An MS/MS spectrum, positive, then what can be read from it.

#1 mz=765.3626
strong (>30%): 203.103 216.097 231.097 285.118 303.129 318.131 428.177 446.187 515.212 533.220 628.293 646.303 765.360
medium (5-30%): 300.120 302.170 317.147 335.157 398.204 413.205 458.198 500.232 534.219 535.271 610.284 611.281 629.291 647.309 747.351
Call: Mass differences fit H2O to 747.351. Eluted at 171 s.

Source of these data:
Source given for the study: food metagenome
Acquired on: maXis
Study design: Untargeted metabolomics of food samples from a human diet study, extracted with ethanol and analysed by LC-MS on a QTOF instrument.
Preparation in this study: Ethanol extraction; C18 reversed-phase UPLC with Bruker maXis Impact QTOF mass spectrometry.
Method: C18 RP-UPLC, Bruker maXis Impact QTOF
Extract: ethanol
Material: food
Study: ONR - Human Diet - QTOF
